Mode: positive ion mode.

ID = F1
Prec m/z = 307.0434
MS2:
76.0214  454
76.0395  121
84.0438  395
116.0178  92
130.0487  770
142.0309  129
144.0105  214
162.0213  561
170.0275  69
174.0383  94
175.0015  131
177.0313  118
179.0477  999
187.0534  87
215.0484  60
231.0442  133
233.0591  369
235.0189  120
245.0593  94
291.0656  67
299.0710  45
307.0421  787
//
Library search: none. Formula: undetermined. Neutral losses: C5H8O4 to 175.0015. Low-mass fragments fit 130.0487 C5H8NO3+, 84.0438 C4H6NO+, 76.0395 C2H6NO2+. Possible markers: 84.0438 (glutamate or glutamine fragment). Retention 0.3 min.

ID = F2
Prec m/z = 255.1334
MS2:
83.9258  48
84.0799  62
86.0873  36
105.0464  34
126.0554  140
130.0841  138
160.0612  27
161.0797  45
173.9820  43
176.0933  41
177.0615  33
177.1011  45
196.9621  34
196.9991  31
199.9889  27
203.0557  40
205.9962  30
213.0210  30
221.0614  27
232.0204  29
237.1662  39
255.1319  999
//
Ion formula probably C12H19N2O4+. Retention 0.5 min.

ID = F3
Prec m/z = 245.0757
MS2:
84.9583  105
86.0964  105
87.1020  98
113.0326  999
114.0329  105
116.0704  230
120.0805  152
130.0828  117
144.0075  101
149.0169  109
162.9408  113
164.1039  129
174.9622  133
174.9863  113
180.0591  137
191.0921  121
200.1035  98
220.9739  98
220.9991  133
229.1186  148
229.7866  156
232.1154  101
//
Ion formula probably C9H13N2O6+. Retention 0.5 min.

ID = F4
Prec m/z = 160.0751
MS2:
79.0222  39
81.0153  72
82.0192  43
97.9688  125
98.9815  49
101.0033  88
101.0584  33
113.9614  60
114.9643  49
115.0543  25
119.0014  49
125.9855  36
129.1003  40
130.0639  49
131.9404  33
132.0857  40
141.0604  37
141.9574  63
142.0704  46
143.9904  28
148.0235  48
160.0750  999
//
Composition C10H10NO+; not identified further. This scan alone may not settle the call. Retention 0.6 min.

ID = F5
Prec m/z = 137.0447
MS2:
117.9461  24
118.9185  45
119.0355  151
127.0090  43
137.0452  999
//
Ion formula probably C5H5N4O+. Retention 0.7 min.
Chance of each structure for C5H4N4O [M+H]+: Allopurinol, Oc1ncnc2n[nH]cc12 30%; other 70%
Peaks: 119.0355 C5H3N4+ loss of H2O; 137.0452 C5H5N4O+ precursor

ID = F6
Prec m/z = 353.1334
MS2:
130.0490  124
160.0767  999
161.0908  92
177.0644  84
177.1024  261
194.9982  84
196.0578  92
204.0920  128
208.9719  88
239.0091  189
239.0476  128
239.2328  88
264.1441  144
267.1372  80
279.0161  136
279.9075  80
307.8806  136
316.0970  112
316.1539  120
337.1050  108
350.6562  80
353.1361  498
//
Ion formula probably C16H21N2O7+. This scan alone may not settle the call. Retention 0.8 min.

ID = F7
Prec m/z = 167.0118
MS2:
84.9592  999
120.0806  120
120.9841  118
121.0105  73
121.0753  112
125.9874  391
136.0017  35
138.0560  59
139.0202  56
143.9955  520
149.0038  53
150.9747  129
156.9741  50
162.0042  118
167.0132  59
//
Likely inorganic or metal-containing ion. Retention 1.5 min.

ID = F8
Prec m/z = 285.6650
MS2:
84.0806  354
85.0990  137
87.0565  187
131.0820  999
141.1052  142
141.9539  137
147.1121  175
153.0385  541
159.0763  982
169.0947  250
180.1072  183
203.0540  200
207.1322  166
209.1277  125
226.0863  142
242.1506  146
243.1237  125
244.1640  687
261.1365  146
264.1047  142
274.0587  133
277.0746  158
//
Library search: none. Formula: undetermined. Low-mass fragments fit 84.0806 C5H10N+. Possible markers: 84.0806 (lysine or pipecolate immonium). Retention 1.6 min.

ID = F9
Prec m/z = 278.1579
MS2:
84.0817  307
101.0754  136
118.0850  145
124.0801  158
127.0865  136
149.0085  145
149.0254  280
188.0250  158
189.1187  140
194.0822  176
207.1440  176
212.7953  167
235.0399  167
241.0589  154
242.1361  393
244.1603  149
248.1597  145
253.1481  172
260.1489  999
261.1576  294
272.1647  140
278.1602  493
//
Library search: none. Formula: undetermined. Neutral losses: 2 H2O to 242.1361. Low-mass fragments fit 127.0865 C6H11N2O+, 118.0850 C5H12NO2+. Retention 1.7 min.

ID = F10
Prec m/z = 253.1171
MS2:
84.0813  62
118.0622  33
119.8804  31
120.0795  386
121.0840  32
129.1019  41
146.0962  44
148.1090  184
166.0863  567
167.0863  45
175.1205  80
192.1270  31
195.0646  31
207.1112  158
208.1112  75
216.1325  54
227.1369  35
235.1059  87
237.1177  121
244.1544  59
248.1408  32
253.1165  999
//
[M+H]+ of C12H16N2O4; a weak lead is Ser-phe, NC(CO)C(=O)NC(Cc1ccccc1)C(=O)O or something close to it. Likely class: Carboxylic acids and derivatives. Retention 1.8 min.
Chance of each structure for C12H16N2O4 [M+H]+: Ser-phe, NC(CO)C(=O)NC(Cc1ccccc1)C(=O)O 52%; other 48%
Peaks: 84.0813 C5H10N+; 120.0795 C8H10N+; 129.1019 C6H13N2O+; 146.0962 C10H12N+; 166.0863 C9H12NO2+ loss of C3H5NO2; 195.0646 C10H11O4+ loss of C2H6N2; 207.1112 C11H15N2O2+ loss of CH2O2; 235.1059 C12H15N2O3+ loss of H2O; 253.1165 C12H17N2O4+ precursor

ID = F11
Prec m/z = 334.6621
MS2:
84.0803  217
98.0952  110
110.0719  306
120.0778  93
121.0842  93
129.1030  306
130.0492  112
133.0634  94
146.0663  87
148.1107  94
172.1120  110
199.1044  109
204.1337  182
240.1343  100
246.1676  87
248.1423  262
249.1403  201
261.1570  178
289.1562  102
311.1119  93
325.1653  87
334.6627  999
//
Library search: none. Formula: undetermined. Low-mass fragments fit 130.0492 C5H8NO3+, 98.0952 C6H12N+, 84.0803 C5H10N+. Possible markers: 84.0803 (lysine or pipecolate immonium). Retention 1.8 min.

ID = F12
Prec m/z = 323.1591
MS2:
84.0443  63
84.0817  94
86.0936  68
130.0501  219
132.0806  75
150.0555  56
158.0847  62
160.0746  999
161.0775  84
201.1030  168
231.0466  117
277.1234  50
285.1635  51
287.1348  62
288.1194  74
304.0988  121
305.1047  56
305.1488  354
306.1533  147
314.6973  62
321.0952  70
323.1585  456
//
Ion formula probably C16H23N2O5+. The call may need more than this one scan. Retention 1.8 min.
Peaks: 84.0443 C4H6NO+; 130.0501 C5H8NO3+; 132.0806 C9H10N+; 160.0746 C10H10NO+; 305.1488 C16H21N2O4+ loss of H2O; 323.1585 C16H23N2O5+ precursor

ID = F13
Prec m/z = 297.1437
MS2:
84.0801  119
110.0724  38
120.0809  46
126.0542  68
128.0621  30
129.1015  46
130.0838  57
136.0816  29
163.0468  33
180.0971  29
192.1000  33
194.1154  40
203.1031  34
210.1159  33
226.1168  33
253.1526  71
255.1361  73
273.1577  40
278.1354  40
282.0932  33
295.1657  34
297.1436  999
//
Ion formula probably C14H21N2O5+. The call may need more than this one scan. Retention 1.8 min.

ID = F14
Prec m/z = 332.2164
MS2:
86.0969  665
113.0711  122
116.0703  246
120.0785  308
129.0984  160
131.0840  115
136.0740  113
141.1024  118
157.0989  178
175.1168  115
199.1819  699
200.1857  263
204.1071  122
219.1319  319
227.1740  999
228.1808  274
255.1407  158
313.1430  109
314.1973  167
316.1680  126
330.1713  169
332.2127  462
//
Ion formula probably C15H30N3O5+. Retention 1.8 min.
Chance of each structure for C15H29N3O5 [M+H]+: Leu-Leu-Ser, CC(C)CC(N)C(=O)NC(CC(C)C)C(=O)NC(CO)C(=O)O 13%; Ile-Leu-Ser, CCC(C)C(N)C(=O)NC(CC(C)C)C(=O)NC(CO)C(=O)O 8%; Ile-Ile-Ser, CCC(C)C(N)C(=O)NC(C(=O)NC(CO)C(=O)O)C(C)CC 6%; Leu-Ile-Ser, CCC(C)C(NC(=O)C(N)CC(C)C)C(=O)NC(CO)C(=O)O 6%; other 67%
Peaks: 86.0969 C5H12N+; 113.0711 C5H9N2O+; 116.0703 C5H10NO2+; 131.0840 C10H11+; 141.1024 C7H13N2O+; 219.1319 C9H19N2O4+; 227.1740 C12H23N2O2+; 332.2127 C15H30N3O5+ precursor

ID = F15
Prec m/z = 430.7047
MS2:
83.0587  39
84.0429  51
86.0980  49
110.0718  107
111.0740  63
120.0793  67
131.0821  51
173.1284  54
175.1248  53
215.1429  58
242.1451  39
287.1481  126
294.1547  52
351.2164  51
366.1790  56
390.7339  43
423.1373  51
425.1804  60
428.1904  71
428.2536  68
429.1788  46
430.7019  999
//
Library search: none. Formula: undetermined. Retention 1.8 min.

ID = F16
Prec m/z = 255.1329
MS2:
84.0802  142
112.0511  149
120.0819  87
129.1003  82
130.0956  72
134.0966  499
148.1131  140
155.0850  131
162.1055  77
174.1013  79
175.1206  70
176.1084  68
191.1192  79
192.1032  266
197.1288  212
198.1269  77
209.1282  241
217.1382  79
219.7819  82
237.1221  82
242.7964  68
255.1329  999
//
Ion C12H19N2O4+, likely [M+H]+ of C12H18N2O4; structure open. Retention 1.8 min.

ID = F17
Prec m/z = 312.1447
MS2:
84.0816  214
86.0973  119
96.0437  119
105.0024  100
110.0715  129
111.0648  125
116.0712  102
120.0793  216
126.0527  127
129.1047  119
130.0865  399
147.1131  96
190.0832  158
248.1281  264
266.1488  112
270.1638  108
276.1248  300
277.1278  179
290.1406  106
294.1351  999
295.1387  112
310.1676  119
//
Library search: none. Formula: undetermined. Neutral losses: H2O to 294.1351, CH2O2 + H2O to 248.1281. Low-mass fragments fit 130.0865 C6H12NO2+, 116.0712 C5H10NO2+, 84.0816 C5H10N+. Possible markers: 84.0816 (lysine or pipecolate immonium). Retention 1.8 min.

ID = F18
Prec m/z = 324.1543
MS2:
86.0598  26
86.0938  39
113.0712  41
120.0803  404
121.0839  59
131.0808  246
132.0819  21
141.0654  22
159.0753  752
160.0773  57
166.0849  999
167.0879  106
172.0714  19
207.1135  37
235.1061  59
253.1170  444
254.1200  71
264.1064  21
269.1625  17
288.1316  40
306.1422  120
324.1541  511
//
Likely Ala-Ser-Phe, CC(N)C(=O)NC(CO)C(=O)NC(Cc1ccccc1)C(=O)O or a close isomer (C15H21N3O5, [M+H]+). Retention 1.9 min.
Chance of each structure for C15H21N3O5 [M+H]+: Ala-Ser-Phe, CC(N)C(=O)NC(CO)C(=O)NC(Cc1ccccc1)C(=O)O 74%; other 26%
Peaks: 113.0712 C5H9N2O+; 120.0803 C8H10N+; 131.0808 C5H11N2O2+; 159.0753 C6H11N2O3+; 166.0849 C9H12NO2+; 235.1061 C12H15N2O3+ loss of C3H7NO2; 253.1170 C12H17N2O4+ loss of C3H5NO; 288.1316 C15H18N3O3+ loss of 2 H2O; 306.1422 C15H20N3O4+ loss of H2O; 324.1541 C15H22N3O5+ precursor

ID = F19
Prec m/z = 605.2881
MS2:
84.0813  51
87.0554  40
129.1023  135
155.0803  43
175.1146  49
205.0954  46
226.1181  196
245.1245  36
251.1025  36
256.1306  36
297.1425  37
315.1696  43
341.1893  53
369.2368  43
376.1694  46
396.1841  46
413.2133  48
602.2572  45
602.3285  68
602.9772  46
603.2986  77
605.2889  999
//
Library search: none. Formula: undetermined. Low-mass fragments fit 129.1023 C6H13N2O+, 87.0554 C3H7N2O+, 84.0813 C5H10N+. Possible markers: 84.0813 (lysine or pipecolate immonium). Retention 1.9 min.

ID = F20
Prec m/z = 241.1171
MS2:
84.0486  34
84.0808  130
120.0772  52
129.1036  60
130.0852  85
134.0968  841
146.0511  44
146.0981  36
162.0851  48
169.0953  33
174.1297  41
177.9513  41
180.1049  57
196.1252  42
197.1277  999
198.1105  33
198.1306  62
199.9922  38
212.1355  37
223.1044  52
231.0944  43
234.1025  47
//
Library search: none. Tentative formulas, best first: C11H17N2O4+ (score 0.84, explains 47%). If right, neutral C11H16N2O4, [M+H]+. Assuming C11H17N2O4+: assigned ions: 197.1277 C10H17N2O2+, 134.0968 C9H12N+, 130.0852 C6H12NO2+, 84.0808 C5H10N+. Neutral losses: CO2 to 197.1277. Retention 1.9 min.

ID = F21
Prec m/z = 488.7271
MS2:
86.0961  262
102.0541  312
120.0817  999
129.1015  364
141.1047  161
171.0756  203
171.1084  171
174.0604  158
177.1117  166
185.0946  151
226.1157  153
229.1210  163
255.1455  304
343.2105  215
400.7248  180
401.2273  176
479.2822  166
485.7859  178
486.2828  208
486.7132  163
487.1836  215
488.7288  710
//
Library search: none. Formula: undetermined. Low-mass fragments fit 102.0541 C4H8NO2+, 86.0961 C5H12N+. Possible markers: 86.0961 (leucine or isoleucine immonium). Retention 1.9 min.

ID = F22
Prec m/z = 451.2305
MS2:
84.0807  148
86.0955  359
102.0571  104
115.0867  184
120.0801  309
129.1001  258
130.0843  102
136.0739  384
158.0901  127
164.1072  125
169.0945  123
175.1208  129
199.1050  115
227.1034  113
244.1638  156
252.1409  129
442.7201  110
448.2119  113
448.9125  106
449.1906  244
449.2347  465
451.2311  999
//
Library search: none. Formula: undetermined. Low-mass fragments fit 164.1072 C10H14NO+, 120.0801 C8H10N+, 115.0867 C5H11N2O+, 86.0955 C5H12N+, 84.0807 C5H10N+. Possible markers: 120.0801 (phenylalanine immonium), 86.0955 (leucine or isoleucine immonium), 84.0807 (lysine or pipecolate immonium). Retention 1.9 min.

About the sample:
Organism: Mus musculus
MS platform: maXis
Health: autism spectrum disorder model
Data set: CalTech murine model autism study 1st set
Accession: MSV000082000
